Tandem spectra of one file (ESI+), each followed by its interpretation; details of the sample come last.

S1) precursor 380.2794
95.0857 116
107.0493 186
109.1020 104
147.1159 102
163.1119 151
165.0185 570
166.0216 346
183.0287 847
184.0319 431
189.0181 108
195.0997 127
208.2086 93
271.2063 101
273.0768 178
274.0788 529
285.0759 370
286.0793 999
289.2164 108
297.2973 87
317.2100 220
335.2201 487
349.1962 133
Ion formula probably C22H38NO4+. Retention time: 309 s.

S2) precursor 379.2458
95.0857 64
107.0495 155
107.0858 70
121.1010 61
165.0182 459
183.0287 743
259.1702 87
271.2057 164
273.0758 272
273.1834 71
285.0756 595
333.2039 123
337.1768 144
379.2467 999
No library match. No confident formula. Mass differences fit C2H6O to 333.2039. Fragments with one fitting formula: 165.0182 C8H5O4+, 121.1010 C9H13+, 107.0858 C8H11+, 107.0495 C7H7O+, 95.0857 C7H11+. Retention time: 317 s.

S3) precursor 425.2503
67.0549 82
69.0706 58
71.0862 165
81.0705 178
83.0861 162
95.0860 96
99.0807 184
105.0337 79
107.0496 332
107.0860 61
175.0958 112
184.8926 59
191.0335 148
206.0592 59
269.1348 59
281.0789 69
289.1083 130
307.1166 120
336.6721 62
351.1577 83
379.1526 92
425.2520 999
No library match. No confident formula. Fragments with one fitting formula: 107.0860 C8H11+, 107.0496 C7H7O+, 99.0807 C6H11O+, 95.0860 C7H11+, 83.0861 C6H11+, 81.0705 C6H9+, 71.0862 C5H11+, 67.0549 C5H7+. Retention time: 300 s.

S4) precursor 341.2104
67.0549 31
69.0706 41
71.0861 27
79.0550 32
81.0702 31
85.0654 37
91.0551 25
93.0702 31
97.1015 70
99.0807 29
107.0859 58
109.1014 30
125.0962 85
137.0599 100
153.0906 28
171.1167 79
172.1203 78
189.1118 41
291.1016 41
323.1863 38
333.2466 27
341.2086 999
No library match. Formula candidates: C22H29O3+ (67% of fragment height). Fragments with one fitting formula: 171.1167 C13H15+, 125.0962 C8H13O+, 109.1014 C8H13+, 107.0859 C8H11+, 99.0807 C6H11O+, 97.1015 C7H13+, 93.0702 C7H9+, 85.0654 C5H9O+, 81.0702 C6H9+, 71.0861 C5H11+, 69.0706 C5H9+, 67.0549 C5H7+. Retention time: 314 s.

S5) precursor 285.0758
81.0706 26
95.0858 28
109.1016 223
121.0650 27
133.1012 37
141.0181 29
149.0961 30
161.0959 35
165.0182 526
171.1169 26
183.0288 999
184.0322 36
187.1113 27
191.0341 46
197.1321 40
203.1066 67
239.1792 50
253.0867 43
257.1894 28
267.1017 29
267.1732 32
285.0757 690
Likely formula C16H12O5 ([M+H]+, ion C16H13O5+). Confidence 0.75. Retention time: 311 s.
Peaks: 285.0757 C16H13O5+ precursor | 191.0341 C10H7O4+ (loss of C6H6O) | 183.0288 C8H7O5+ (loss of C8H6) | 165.0182 C8H5O4+ (loss of C8H8O)

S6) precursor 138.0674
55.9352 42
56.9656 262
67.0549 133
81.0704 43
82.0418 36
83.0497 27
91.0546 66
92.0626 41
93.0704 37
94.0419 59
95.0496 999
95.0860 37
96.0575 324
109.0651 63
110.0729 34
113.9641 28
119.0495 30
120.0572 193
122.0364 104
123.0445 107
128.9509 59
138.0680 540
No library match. No confident formula. Mass differences fit H2O to 120.0572, C2H2O to 96.0575. Fragments with one fitting formula: 123.0445 C7H7O2+, 109.0651 C7H9O+, 95.0496 C6H7O+, 91.0546 C7H7+, 67.0549 C5H7+. Retention time: 301 s.

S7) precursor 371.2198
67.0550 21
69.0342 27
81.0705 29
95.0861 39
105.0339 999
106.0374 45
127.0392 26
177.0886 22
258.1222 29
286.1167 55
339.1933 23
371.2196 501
Ion formula probably C21H32NaO4+. A better scan would help confirm this. Confidence 0.79. Retention time: 313 s.
Peaks: 371.2196 C21H32NaO4+ precursor | 105.0339 C7H5O+

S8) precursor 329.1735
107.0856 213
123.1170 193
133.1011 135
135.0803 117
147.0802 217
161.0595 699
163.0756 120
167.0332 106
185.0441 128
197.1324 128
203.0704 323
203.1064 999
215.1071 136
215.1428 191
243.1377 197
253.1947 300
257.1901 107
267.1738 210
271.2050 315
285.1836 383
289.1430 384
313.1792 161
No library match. No confident formula. Mass differences fit CO2 to 285.1836, C5H8O4 to 197.1324. Fragments with one fitting formula: 135.0803 C9H11O+, 133.1011 C10H13+, 123.1170 C9H15+, 107.0856 C8H11+. Retention time: 303 s.

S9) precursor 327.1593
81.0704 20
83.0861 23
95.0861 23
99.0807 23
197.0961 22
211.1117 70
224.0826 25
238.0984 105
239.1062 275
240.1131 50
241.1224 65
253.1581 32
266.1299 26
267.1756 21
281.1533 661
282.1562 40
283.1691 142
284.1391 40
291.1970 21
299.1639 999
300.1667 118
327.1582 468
Composition C20H23O4+; not identified further. Retention time: 319 s.

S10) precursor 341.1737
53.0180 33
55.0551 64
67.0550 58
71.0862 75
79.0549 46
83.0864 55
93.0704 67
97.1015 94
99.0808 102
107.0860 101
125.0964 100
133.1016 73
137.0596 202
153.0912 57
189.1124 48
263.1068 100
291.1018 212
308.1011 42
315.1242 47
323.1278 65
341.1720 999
Ion formula probably C19H26NaO4+. A better scan would help confirm this. Confidence 0.67. Retention time: 316 s.
Peaks: 341.1720 C19H26NaO4+ precursor | 189.1124 C9H17O4+ (loss of C10H9Na) | 153.0912 C9H13O2+ (loss of C10H13NaO2) | 137.0596 C8H9O2+ | 133.1016 C10H13+ | 125.0964 C8H13O+ | 107.0860 C8H11+ | 99.0808 C6H11O+ | 97.1015 C7H13+ | 93.0704 C7H9+ | 83.0864 C6H11+ | 79.0549 C6H7+ | 71.0862 C5H11+ | 67.0550 C5H7+ | 55.0551 C4H7+

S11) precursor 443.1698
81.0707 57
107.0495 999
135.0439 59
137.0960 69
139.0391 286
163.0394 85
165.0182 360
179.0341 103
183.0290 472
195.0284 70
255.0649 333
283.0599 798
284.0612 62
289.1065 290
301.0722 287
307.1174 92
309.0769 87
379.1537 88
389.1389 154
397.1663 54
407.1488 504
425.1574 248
Likely formula C24H26O8 ([M+H]+, ion C24H27O8+). Confidence 0.76. Retention time: 311 s.
Peaks: 407.1488 C24H23O6+ (loss of 2 H2O) | 397.1663 C23H25O6+ (loss of CH2O2) | 389.1389 C24H21O5+ (loss of 3 H2O) | 379.1537 C23H23O5+ (loss of CH2O2 + H2O) | 309.0769 C18H13O5+ (loss of C6H14O3) | 307.1174 C16H19O6+ (loss of C8H8O2) | 301.0722 C16H13O6+ (loss of C8H14O2) | 283.0599 C16H11O5+ (loss of C8H16O3) | 255.0649 C15H11O4+ (loss of C9H16O4) | 195.0284 C9H7O5+ | 183.0290 C8H7O5+ | 179.0341 C9H7O4+ | 165.0182 C8H5O4+ | 163.0394 C9H7O3+ | 139.0391 C7H7O3+ | 137.0960 C9H13O+ | 135.0439 C8H7O2+ | 107.0495 C7H7O+ | 81.0707 C6H9+

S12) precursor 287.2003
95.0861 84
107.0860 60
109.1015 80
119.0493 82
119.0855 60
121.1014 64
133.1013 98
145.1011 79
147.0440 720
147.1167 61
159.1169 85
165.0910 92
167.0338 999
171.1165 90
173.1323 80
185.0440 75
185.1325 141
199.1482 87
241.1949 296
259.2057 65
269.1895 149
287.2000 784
Composition C19H27O2+; not identified further. Confidence 0.99. Retention time: 305 s.
Peaks: 287.2000 C19H27O2+ precursor | 259.2057 C18H27O+ (loss of CO) | 241.1949 C18H25+ (loss of CH2O2) | 199.1482 C15H19+ (loss of C4H8O2) | 185.1325 C14H17+ (loss of C5H10O2) | 173.1323 C13H17+ (loss of C6H10O2) | 171.1165 C13H15+ (loss of C6H12O2) | 165.0910 C10H13O2+ (loss of C9H14) | 159.1169 C12H15+ (loss of C7H12O2) | 147.1167 C11H15+ (loss of C8H12O2) | 147.0440 C9H7O2+ (loss of C10H20) | 145.1011 C11H13+ (loss of C8H14O2) | 133.1013 C10H13+ (loss of C9H14O2) | 121.1014 C9H13+ (loss of C10H14O2) | 119.0855 C9H11+ (loss of C10H16O2) | 119.0493 C8H7O+ (loss of C11H20O) | 109.1015 C8H13+ (loss of C11H14O2) | 107.0860 C8H11+ (loss of C11H16O2) | 95.0861 C7H11+ (loss of C12H16O2)

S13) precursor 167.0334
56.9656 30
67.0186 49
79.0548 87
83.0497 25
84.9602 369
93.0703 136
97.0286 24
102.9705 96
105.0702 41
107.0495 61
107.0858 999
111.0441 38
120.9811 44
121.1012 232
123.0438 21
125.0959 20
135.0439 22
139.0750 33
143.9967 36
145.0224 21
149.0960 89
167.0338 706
Ion formula probably C8H7O4+. Another ion of the same compound would help confirm this. Much of the strong signal is not assigned to this ion. Retention time: 300 s.

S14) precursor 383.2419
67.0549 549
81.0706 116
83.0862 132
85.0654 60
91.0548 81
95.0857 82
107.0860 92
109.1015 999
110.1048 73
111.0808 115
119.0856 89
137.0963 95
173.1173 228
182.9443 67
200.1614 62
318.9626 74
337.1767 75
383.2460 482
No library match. Formula candidates: C21H35O6+ (79% of fragment height). Assuming C21H35O6+: peaks explained: 173.1173 C9H17O3+, 137.0963 C9H13O+, 119.0856 C9H11+, 111.0808 C7H11O+, 109.1015 C8H13+, 107.0860 C8H11+, 95.0857 C7H11+, 91.0548 C7H7+, 85.0654 C5H9O+, 83.0862 C6H11+, 81.0706 C6H9+, 67.0549 C5H7+. Retention time: 318 s.

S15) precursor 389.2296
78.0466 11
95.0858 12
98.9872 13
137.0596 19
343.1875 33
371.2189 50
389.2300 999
Likely formula C21H34O5 ([M+Na]+, ion C21H34NaO5+). Retention time: 303 s.

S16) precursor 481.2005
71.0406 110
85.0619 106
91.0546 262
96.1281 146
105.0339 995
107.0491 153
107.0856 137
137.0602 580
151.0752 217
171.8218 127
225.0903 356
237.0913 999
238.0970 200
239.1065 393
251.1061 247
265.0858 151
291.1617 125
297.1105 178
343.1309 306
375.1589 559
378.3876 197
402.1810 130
Likely formula C31H28O5 ([M+H]+, ion C31H29O5+). Confidence 0.75. Retention time: 302 s.
Peaks: 375.1589 C24H23O4+ (loss of C7H6O) | 265.0858 C17H13O3+ | 239.1065 C16H15O2+ | 237.0913 C16H13O2+ | 151.0752 C9H11O2+ | 137.0602 C8H9O2+ | 107.0856 C8H11+ | 107.0491 C7H7O+ | 105.0339 C7H5O+ | 91.0546 C7H7+

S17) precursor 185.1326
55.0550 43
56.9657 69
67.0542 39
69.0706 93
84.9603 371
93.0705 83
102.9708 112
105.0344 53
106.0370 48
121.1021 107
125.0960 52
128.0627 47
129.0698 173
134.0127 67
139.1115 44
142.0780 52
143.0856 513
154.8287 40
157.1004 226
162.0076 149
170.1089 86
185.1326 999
Ion formula probably C14H17+. Confidence 0.85. Retention time: 320 s.
Peaks: 185.1326 C14H17+ precursor | 170.1089 C13H14+• | 143.0856 C11H11+ (loss of C3H6) | 142.0780 C11H10+• | 129.0698 C10H9+ (loss of C4H8) | 121.1021 C9H13+ (loss of C5H4) | 93.0705 C7H9+ (loss of C7H8) | 69.0706 C5H9+ (loss of C9H8) | 67.0542 C5H7+ (loss of C9H10) | 55.0550 C4H7+ (loss of C10H10)

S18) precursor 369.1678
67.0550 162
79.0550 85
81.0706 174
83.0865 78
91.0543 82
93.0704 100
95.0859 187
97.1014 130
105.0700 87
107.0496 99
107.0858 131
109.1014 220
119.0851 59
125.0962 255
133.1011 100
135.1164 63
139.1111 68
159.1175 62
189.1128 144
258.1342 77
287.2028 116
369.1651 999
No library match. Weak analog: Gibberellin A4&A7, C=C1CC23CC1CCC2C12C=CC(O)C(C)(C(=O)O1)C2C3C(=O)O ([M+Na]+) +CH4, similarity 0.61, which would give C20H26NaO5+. Formula candidates: C15H30O8P+ (69% of fragment height). Fragments with one fitting formula: 159.1175 C12H15+, 133.1011 C10H13+, 125.0962 C8H13O+, 109.1014 C8H13+, 107.0858 C8H11+, 107.0496 C7H7O+, 105.0700 C8H9+, 97.1014 C7H13+, 95.0859 C7H11+, 93.0704 C7H9+, 91.0543 C7H7+, 81.0706 C6H9+. Retention time: 318 s.

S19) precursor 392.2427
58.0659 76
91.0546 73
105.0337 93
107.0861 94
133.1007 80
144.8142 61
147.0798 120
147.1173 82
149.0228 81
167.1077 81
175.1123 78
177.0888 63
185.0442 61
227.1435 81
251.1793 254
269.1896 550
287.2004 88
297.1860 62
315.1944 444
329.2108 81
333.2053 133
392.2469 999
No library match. No confident formula. Fragments with one fitting formula: 147.1173 C11H15+, 107.0861 C8H11+, 91.0546 C7H7+. Retention time: 305 s.

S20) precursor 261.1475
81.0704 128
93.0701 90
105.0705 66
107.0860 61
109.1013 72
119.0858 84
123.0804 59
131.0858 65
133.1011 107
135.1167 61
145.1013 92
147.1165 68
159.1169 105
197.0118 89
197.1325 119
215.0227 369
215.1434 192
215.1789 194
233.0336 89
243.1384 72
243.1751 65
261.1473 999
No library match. No confident formula. Mass differences fit H2O to 243.1384, CH2O2 to 215.1434, CH2O2 + H2O to 197.1325. Fragments with one fitting formula: 159.1169 C12H15+, 145.1013 C11H13+, 135.1167 C10H15+, 133.1011 C10H13+, 131.0858 C10H11+, 123.0804 C8H11O+, 119.0858 C9H11+, 109.1013 C8H13+, 107.0860 C8H11+, 105.0705 C8H9+, 93.0701 C7H9+, 81.0704 C6H9+. Retention time: 299 s.

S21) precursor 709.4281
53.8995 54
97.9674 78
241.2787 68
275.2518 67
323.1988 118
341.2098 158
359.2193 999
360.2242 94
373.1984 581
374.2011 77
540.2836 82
Ion formula probably C40H62NaO9+. Confidence 0.51. Retention time: 306 s.
Peaks: 373.1984 C20H30NaO5+ | 359.2193 C20H32NaO4+ | 341.2098 C20H30NaO3+ | 323.1988 C20H28NaO2+

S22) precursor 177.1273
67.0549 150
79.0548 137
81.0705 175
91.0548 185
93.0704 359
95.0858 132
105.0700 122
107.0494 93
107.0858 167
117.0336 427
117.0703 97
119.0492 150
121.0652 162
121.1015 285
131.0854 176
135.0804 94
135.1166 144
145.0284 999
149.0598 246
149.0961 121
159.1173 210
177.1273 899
Composition C12H17O+; not identified further. Confidence 1.00. Retention time: 318 s.
Peaks: 177.1273 C12H17O+ precursor | 159.1173 C12H15+ (loss of H2O) | 149.0961 C10H13O+ (loss of C2H4) | 135.1166 C10H15+ (loss of C2H2O) | 135.0804 C9H11O+ (loss of C3H6) | 131.0854 C10H11+ (loss of C2H6O) | 121.1015 C9H13+ (loss of C3H4O) | 121.0652 C8H9O+ (loss of C4H8) | 119.0492 C8H7O+ (loss of C4H10) | 117.0703 C9H9+ (loss of C3H8O) | 107.0858 C8H11+ (loss of C4H6O) | 107.0494 C7H7O+ (loss of C5H10) | 105.0700 C8H9+ (loss of C4H8O) | 95.0858 C7H11+ (loss of C5H6O) | 93.0704 C7H9+ (loss of C5H8O) | 91.0548 C7H7+ (loss of C5H10O) | 81.0705 C6H9+ (loss of C6H8O) | 79.0548 C6H7+ (loss of C6H10O) | 67.0549 C5H7+ (loss of C7H10O)

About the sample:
Acquired on: Q Exactive
Study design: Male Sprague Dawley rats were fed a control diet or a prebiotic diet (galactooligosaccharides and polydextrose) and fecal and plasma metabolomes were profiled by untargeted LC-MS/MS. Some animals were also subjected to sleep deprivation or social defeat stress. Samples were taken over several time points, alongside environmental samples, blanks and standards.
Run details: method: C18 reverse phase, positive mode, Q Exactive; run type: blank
Project: ONR Primary - Stool and Plasma
Keywords: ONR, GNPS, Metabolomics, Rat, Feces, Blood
